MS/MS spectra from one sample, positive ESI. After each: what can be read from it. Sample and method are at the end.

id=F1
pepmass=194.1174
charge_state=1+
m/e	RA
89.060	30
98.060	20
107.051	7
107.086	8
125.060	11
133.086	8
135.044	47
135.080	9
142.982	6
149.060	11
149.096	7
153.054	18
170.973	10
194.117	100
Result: Likely formula C11H15NO2 ([M+H]+, ion C11H16NO2+). RT = 52 s.
Peak formulas, by exact mass: 98.060 C5H8NO+ (C6H8O lost); 107.086 C8H11+ (C3H5NO2 lost); 125.060 C7H9O2+ (C4H7N lost); 135.044 C8H7O2+ (C3H9N lost); 135.080 C9H11O+ (C2H5NO lost); 149.060 C9H9O2+ (C2H7N lost); 149.096 C10H13O+ (CH3NO lost); 194.117 C11H16NO2+ precursor

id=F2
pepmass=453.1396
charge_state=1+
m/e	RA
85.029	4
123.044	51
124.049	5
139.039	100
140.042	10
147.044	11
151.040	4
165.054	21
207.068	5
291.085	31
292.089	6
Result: Tentatively Catechin 7-O-glucopyranoside, OCC1OC(Oc2cc(O)c3c(c2)OC(c2ccc(O)c(O)c2)C(O)C3)C(O)C(O)C1O or a related isomer (C21H24O11, [M+H]+). RT = 53 s.
Peak formulas, by exact mass: 123.044 C7H7O2+; 139.039 C7H7O3+; 147.044 C9H7O2+; 165.054 C9H9O3+; 291.085 C15H15O6+
Structure candidates for C21H24O11 [M+H]+, most likely first: 0.50 Catechin 7-O-glucopyranoside, OCC1OC(Oc2cc(O)c3c(c2)OC(c2ccc(O)c(O)c2)C(O)C3)C(O)C(O)C1O; 0.17 Catechin-5-O-glucoside, OCC1OC(Oc2cc(O)cc3c2CC(O)C(c2ccc(O)c(O)c2)O3)C(O)C(O)C1O; 0.07 Catechin 4'-O-glucopyranoside, OCC1OC(Oc2ccc(C3Oc4cc(O)cc(O)c4CC3O)cc2O)C(O)C(O)C1O; 0.05 Catechin 3'-glucoside, OCC1OC(Oc2cc(C3Oc4cc(O)cc(O)c4CC3O)ccc2O)C(O)C(O)C1O; 0.21 other

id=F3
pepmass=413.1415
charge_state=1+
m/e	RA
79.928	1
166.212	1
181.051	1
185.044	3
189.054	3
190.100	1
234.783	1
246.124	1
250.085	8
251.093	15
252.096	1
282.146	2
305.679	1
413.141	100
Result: Likely formula C17H26O10 ([M+Na]+, ion C17H26NaO10+). RT = 54 s

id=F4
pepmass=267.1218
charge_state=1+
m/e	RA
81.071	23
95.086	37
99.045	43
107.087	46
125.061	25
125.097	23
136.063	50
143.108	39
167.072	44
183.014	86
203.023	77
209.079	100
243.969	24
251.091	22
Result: Formula: undetermined. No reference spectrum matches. RT = 54 s

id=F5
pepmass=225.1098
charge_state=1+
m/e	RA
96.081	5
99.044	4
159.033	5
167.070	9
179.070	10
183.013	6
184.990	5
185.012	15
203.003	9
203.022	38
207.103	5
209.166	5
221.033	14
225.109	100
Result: Likely formula C10H18O4 ([M+Na]+, ion C10H18NaO4+). RT = 54 s

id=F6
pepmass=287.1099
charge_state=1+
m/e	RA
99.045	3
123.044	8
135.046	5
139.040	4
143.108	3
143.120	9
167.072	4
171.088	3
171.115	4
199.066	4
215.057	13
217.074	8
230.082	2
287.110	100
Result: Low-mass fragments fit 171.088 C6H11N4O2+, 123.044 C7H7O2+. Formula: undetermined. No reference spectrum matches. RT = 55 s

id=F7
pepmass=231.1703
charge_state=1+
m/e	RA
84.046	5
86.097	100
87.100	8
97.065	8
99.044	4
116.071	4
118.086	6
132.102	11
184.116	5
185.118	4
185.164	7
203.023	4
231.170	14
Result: Likely formula C11H22N2O3 ([M+H]+, ion C11H23N2O3+). RT = 55 s.
Peak formulas, by exact mass: 86.097 C5H12N+; 97.065 C6H9O+; 118.086 C5H12NO2+; 132.102 C6H14NO2+ (C5H9NO lost); 185.164 C10H21N2O+ (CH2O2 lost); 231.170 C11H23N2O3+ precursor
Structure candidates for C11H22N2O3 [M+H]+, most likely first: 0.30 CCCCNCC(=O)NC(C(=O)O)C(C)C; 0.12 Leucylvaline, CC(C)CC(N)C(=O)NC(C(=O)O)C(C)C; 0.07 H-Ile-Val-OH, CCC(C)C(N)C(=O)NC(C(=O)O)C(C)C; 0.04 Valylleucine, CC(C)CC(NC(=O)C(N)C(C)C)C(=O)O; 0.47 other

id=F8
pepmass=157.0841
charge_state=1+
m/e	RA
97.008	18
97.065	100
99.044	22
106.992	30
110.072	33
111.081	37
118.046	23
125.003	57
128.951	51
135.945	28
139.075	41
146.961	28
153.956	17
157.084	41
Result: Ion formula probably C6H14NaO3+. The call may need more than this one scan. Much of the strong signal is not assigned to this ion. RT = 55 s

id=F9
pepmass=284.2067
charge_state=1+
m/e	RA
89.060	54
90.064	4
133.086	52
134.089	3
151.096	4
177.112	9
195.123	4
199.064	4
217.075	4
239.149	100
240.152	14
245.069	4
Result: [M+NH4]+ of C12H26O6; best candidate, uncertain: 3,6,9,12,15-Pentaoxaheptadecan-1-ol, CCOCCOCCOCCOCCOCCO. RT = 56 s.
Peak formulas, by exact mass: 89.060 C4H9O2+; 133.086 C6H13O3+; 151.096 C6H15O4+; 195.123 C8H19O5+ (C4H11NO lost); 239.149 C10H23O6+ (C2H7N lost)
Structure candidates for C12H26O6 [M+NH4]+, most likely first: 0.54 3,6,9,12,15-Pentaoxaheptadecan-1-ol, CCOCCOCCOCCOCCOCCO; 0.46 other

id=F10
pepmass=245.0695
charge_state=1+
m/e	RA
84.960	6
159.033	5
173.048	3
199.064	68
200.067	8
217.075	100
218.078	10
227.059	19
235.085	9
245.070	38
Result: Reads as metal adduct ion. RT = 57 s

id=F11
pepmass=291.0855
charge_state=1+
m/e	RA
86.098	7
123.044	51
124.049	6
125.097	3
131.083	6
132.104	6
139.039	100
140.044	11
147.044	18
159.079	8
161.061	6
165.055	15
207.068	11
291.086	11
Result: [M+H]+ of C15H14O6; best candidate, uncertain: epicatechin, Oc1cc(O)c2c(c1)OC(c1ccc(O)c(O)c1)C(O)C2. This scan alone may not settle the call. RT = 58 s.
Peak formulas, by exact mass: 123.044 C7H7O2+; 139.039 C7H7O3+; 147.044 C9H7O2+; 165.055 C9H9O3+; 291.086 C15H15O6+ precursor
Structure candidates for C15H14O6 [M+H]+, most likely first: 0.56 epicatechin, Oc1cc(O)c2c(c1)OC(c1ccc(O)c(O)c1)C(O)C2; 0.03 Oc1cc(O)c(CC2OC2c2ccc(O)c(O)c2)c(O)c1; 0.03 2-(2,3-dihydroxyphenyl)-3,4-dihydro-2H-chromene-3,5,7-triol, Oc1cc(O)c2c(c1)OC(c1cccc(O)c1O)C(O)C2; 0.38 other

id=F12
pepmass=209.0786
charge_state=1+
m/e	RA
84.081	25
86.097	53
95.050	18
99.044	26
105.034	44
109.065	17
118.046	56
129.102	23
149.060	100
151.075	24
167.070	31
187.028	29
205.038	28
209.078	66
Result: Low-mass fragments fit 129.102 C6H13N2O+, 109.065 C7H9O+, 99.044 C5H7O2+, 95.050 C6H7O+. Formula: undetermined. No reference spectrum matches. RT = 59 s

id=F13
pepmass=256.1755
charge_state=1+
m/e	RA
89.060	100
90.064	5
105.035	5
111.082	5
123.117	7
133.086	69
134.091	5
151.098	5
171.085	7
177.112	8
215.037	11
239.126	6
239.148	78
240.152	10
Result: [M+NH4]+ of C10H22O6; best candidate, uncertain: pentaethylene glycol, OCCOCCOCCOCCOCCO. RT = 60 s.
Peak formulas, by exact mass: 89.060 C4H9O2+; 123.117 C9H15+; 133.086 C6H13O3+; 177.112 C8H17O4+ (C2H9NO2 lost); 239.148 C10H23O6+ (NH3 lost)
Structure candidates for C10H22O6 [M+NH4]+, most likely first: 0.53 pentaethylene glycol, OCCOCCOCCOCCOCCO; 0.47 other

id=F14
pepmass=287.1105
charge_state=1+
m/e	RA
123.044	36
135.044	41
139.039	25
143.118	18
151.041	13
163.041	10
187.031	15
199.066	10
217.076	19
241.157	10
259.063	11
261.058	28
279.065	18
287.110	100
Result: Low-mass fragments fit 123.044 C7H7O2+. Formula: undetermined. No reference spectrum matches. RT = 63 s

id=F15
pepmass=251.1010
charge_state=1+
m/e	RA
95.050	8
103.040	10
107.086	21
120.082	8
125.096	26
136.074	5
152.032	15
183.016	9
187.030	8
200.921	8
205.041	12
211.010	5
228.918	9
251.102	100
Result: Low-mass fragments fit 107.086 C8H11+. Formula: undetermined. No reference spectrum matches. RT = 63 s

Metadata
Listed for the study as a whole: Homo sapiens, environmental samples
MS platform: Orbitrap (Q-Exactive)
Study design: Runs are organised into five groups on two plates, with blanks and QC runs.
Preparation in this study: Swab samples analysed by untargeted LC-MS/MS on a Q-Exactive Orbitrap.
Material: swab
